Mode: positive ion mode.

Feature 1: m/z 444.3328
[89.060,68]
[93.071,8] = C7H9+
[121.065,68] = C8H9O+
[133.086,52]
[147.081,10] = C10H11O+
[165.091,47] = C10H13O2+
[177.113,8]
[209.118,17] = C12H17O3+
[227.128,5] = C12H19O4+
[233.190,19] = C16H25O+ (*CCOc1ccc(C(C)(C)CC(C)(C)C)cc1)
[271.154,3]
[277.217,19]
[315.181,100] = C16H27O6+ (*c1ccc(OCCOCCOCCOCCOCCO)cc1)
[427.306,26] = C24H43O6+ (loss of NH3)
Annotation: Likely CC(C)(C)CC(C)(C)c1ccc(OCCOCCOCCOCCOCCO)cc1 (C24H42O6, [M+NH4]+). Class: Benzene and substituted derivatives. Confidence 0.77. Eluted at 6.3 min.
Structure candidates for C24H42O6 [M+NH4]+, most likely first: CC(C)(C)CC(C)(C)c1ccc(OCCOCCOCCOCCOCCO)cc1 0.77 | not listed 0.23

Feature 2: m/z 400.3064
[89.060,46]
[93.071,8] = C7H9+
[121.065,65] = C8H9O+
[133.086,21]
[147.081,6] = C10H11O+
[165.091,40] = C10H13O2+
[177.113,5]
[183.102,4]
[209.118,10] = C12H17O3+
[227.128,2]
[233.190,7]
[271.154,100] = C14H23O5+ (*c1ccc(OCCOCCOCCOCCO)cc1)
[277.217,6]
[383.280,8] = C22H39O5+ (loss of NH3)
Annotation: Likely Triton X-45(n=4), CC(C)(C)CC(C)(C)c1ccc(OCCOCCOCCOCCO)cc1 (C22H38O5, [M+NH4]+). Class: Benzene and substituted derivatives. Confidence 0.79. Eluted at 6.3 min.
Structure candidates for C22H38O5 [M+NH4]+, most likely first: Triton X-45(n=4), CC(C)(C)CC(C)(C)c1ccc(OCCOCCOCCOCCO)cc1 0.79 | not listed 0.21

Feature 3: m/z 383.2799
[89.060,56]
[93.071,13] = C7H9+
[121.065,100] = C8H9O+
[133.086,27]
[147.081,10] = C10H11O+
[165.091,48] = C10H13O2+
[177.112,5]
[209.117,14] = C12H17O3+
[233.191,10] = C16H25O+ (*CCOc1ccc(C(C)(C)CC(C)(C)C)cc1)
[246.861,5]
[271.154,75] = C14H23O5+ (*c1ccc(OCCOCCOCCOCCO)cc1)
[277.217,7] = C18H29O2+ (*CCOCCOc1ccc(C(C)(C)CC(C)(C)C)cc1)
[307.961,6]
[307.993,5]
Annotation: Likely Triton X-45(n=4), CC(C)(C)CC(C)(C)c1ccc(OCCOCCOCCOCCO)cc1 (C22H38O5, [M+H]+). Class: Benzene and substituted derivatives. Confidence 0.75. Eluted at 6.3 min.
Structure candidates for C22H38O5 [M+H]+, most likely first: Triton X-45(n=4), CC(C)(C)CC(C)(C)c1ccc(OCCOCCOCCOCCO)cc1 0.75 | not listed 0.25

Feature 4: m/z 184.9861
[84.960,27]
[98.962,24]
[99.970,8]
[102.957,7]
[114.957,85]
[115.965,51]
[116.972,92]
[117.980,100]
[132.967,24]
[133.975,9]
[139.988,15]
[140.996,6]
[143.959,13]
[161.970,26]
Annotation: Likely inorganic or metal-containing ion. Confidence 0.80. Eluted at 6.6 min.

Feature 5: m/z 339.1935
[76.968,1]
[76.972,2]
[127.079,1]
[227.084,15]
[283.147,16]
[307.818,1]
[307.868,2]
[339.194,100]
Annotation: The ion is C20H28NaO3+. This ion alone may not settle the call. Eluted at 6.7 min.

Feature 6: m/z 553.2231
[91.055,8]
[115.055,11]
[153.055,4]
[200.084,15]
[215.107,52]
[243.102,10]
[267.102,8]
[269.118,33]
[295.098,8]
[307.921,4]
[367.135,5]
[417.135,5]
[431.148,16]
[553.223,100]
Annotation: No confident formula. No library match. Eluted at 6.8 min.

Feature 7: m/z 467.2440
[81.071,6] = C6H9+
[83.086,10] = C6H11+
[91.055,4] = C7H7+
[93.071,5] = C7H9+
[105.070,15] = C8H9+
[107.086,4] = C8H11+
[109.102,16] = C8H13+
[119.086,6] = C9H11+
[121.065,100] = C8H9O+
[133.065,19] = C9H9O+
[135.081,21] = C9H11O+
[147.081,51] = C10H11O+
[161.096,10] = C11H13O+
[217.159,22] = C15H21O+
Annotation: Best ion formula, uncertain: C28H35O6+. Confidence 0.64. Eluted at 7.1 min.

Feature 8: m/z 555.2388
[91.055,9] = C7H7+
[115.055,38] = C9H7+
[200.083,5]
[215.107,36] = C14H15O2+
[237.092,5] = C16H13O2+
[241.122,6] = C16H17O2+
[243.102,29] = C15H15O3+
[269.118,100] = C17H17O3+
[271.097,7] = C16H15O4+
[315.086,46]
[327.122,9]
[329.103,35] = C18H17O6+
[451.175,22]
[555.238,11] = C34H35O7+ precursor
Annotation: Best ion formula, uncertain: C34H35O7+. Confidence 0.86. Eluted at 7.2 min.

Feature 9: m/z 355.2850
[81.071,95] = C6H9+
[83.086,27] = C6H11+
[93.071,27] = C7H9+
[95.086,100] = C7H11+
[107.086,23] = C8H11+
[109.102,56] = C8H13+
[121.102,39] = C9H13+
[123.117,29] = C9H15+
[133.102,25] = C10H13+
[149.133,23] = C11H17+
[161.133,27] = C12H17+
[245.227,68] = C18H29+
[263.237,60] = C18H31O+ (loss of C3H8O3)
[337.275,49] = C21H37O3+ (loss of H2O)
Annotation: C21H39O4+; most likely C21H38O4 as [M+H]+. No structure assigned. Confidence 0.95. Eluted at 7.6 min.

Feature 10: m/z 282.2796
[81.071,38] = C6H9+
[83.086,58] = C6H11+
[95.086,38] = C7H11+
[97.102,49] = C7H13+
[100.076,19] = C5H10NO+
[109.102,20] = C8H13+
[111.117,28] = C8H15+
[114.092,23] = C6H12NO+
[121.102,27] = C9H13+
[135.117,35] = C10H15+
[149.133,23] = C11H17+
[247.243,42] = C18H31+ (loss of H2O + NH3)
[265.253,37] = C18H33O+ (loss of NH3)
[282.279,100] = C18H36NO+ precursor
Annotation: Tentatively the lipid FA 18:1 amide (C18H35NO, [M+H]+). Confidence 0.52. Eluted at 8.3 min.

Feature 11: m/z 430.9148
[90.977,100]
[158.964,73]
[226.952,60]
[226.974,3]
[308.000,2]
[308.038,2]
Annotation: Likely salt cluster ion: C6H6O12Na7+. Confidence 0.84. Eluted at 8.9 min.

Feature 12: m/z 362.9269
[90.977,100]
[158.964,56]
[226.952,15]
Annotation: Likely salt cluster ion: C5H5O10Na6+. Confidence 0.94. Eluted at 9.3 min.

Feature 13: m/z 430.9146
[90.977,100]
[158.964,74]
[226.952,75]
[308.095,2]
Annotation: Likely salt cluster ion: C6H6O12Na7+. Confidence 0.84. Eluted at 9.5 min.

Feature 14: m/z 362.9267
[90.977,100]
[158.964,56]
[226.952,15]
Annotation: Likely salt cluster ion: C5H5O10Na6+. Confidence 0.94. Eluted at 10.1 min.

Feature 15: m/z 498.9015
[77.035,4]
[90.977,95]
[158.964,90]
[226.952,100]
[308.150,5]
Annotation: Likely salt cluster ion: C7H3O10F6Na6+. Confidence 0.96. Eluted at 10.1 min.

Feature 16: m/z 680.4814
[327.078,17] = C18H16O4P+
[383.141,35] = C22H24O4P+
[439.204,61] = C26H32O4P+
[495.267,100] = C30H40O4P+
[551.329,53] = C34H48O4P+
[607.392,53] = C38H56O4P+ (loss of C4H11N)
[607.492,2]
[663.454,26] = C42H64O4P+ (loss of NH3)
Annotation: Likely Tris(2,4-di-tert-butylphenyl)phosphate, CC(C)(C)c1ccc(OP(=O)(Oc2ccc(C(C)(C)C)cc2C(C)(C)C)Oc2ccc(C(C)(C)C)cc2C(C)(C)C)c(C(C)(C)C)c1 (C42H63O4P, [M+NH4]+). Class: Organic phosphoric acids and derivatives. Confidence 0.84. Eluted at 10.2 min.
Structure candidates for C42H63O4P [M+NH4]+, most likely first: Tris(2,4-di-tert-butylphenyl)phosphate, CC(C)(C)c1ccc(OP(=O)(Oc2ccc(C(C)(C)C)cc2C(C)(C)C)Oc2ccc(C(C)(C)C)cc2C(C)(C)C)c(C(C)(C)C)c1 0.84 | not listed 0.16

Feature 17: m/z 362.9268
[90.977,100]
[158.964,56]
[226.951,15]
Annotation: Likely salt cluster ion: C5H5O10Na6+. Confidence 0.94. Eluted at 10.4 min.

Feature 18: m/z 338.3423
[81.071,45] = C6H9+
[83.086,65] = C6H11+
[95.086,53] = C7H11+
[97.102,68] = C7H13+
[100.076,23] = C5H10NO+
[109.102,24] = C8H13+
[111.081,19] = C7H11O+
[111.118,30] = C8H15+
[121.102,32] = C9H13+
[135.117,37] = C10H15+
[149.133,28] = C11H17+
[303.305,30] = C22H39+ (loss of H2O + NH3)
[321.316,42] = C22H41O+ (loss of NH3)
[338.343,100] = C22H44NO+ precursor
Annotation: C22H44NO+; most likely C22H43NO as [M+H]+. No structure assigned. Class: Fatty Acyls. Confidence 0.98. Eluted at 10.5 min.

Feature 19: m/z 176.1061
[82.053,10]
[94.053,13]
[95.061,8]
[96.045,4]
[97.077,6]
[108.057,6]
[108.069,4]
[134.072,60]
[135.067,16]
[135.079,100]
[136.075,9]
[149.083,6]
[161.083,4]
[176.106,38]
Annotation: No confident formula. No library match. Eluted at 11.2 min.

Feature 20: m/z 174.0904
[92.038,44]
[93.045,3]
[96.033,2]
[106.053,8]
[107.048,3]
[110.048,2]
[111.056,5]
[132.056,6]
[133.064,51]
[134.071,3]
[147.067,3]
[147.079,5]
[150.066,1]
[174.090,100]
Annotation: No confident formula. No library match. Eluted at 11.4 min.

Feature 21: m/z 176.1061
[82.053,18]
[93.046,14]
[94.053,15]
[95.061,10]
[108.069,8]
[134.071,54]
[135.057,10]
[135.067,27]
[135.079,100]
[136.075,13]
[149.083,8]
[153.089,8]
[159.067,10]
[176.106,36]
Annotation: No confident formula. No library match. Eluted at 11.6 min.

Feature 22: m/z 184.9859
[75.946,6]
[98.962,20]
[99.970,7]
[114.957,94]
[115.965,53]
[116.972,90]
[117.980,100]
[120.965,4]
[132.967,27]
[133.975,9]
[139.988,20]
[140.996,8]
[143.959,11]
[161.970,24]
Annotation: Likely inorganic or metal-containing ion. Confidence 0.80. Eluted at 11.6 min.

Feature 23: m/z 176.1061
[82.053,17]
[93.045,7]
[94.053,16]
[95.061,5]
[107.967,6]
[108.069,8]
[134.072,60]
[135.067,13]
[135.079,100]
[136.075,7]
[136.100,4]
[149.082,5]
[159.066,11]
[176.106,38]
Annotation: No confident formula. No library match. Eluted at 12.2 min.

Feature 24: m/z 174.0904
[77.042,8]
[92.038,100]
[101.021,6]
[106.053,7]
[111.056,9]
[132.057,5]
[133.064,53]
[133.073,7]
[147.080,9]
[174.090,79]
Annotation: No confident formula. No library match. Eluted at 12.2 min.

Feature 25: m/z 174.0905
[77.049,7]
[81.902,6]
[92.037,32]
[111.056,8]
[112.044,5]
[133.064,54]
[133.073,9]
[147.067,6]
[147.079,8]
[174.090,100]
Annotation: Neutral losses: HCN to 147.079. No confident formula. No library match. Eluted at 13.4 min.

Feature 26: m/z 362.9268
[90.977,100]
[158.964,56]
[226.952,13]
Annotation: Likely salt cluster ion: C5H5O10Na6+. Confidence 0.94. Eluted at 13.5 min.

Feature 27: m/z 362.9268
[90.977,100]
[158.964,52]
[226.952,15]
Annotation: Likely salt cluster ion: C5H5O10Na6+. Confidence 0.94. Eluted at 13.8 min.

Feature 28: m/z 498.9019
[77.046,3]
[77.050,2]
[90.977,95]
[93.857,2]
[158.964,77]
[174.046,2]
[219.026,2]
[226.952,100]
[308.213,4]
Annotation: Likely salt cluster ion: C7H3O10F6Na6+. Confidence 0.96. Eluted at 14.0 min.

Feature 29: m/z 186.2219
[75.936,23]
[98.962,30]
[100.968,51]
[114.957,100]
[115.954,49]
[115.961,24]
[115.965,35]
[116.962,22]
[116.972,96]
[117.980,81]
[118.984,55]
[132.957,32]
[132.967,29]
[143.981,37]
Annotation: Likely inorganic or metal-containing ion. Confidence 0.80. Eluted at 14.1 min.

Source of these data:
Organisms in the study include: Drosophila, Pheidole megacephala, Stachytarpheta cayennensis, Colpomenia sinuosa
Acquired on: Q Exactive
Preparation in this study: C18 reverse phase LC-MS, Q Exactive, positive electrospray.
Sample: latitude and longitude as deposited: 21.63 N, 158.04 W; method: C18 reverse phase, positive mode, Q Exactive; extract: methanol-water (7:3)
Study: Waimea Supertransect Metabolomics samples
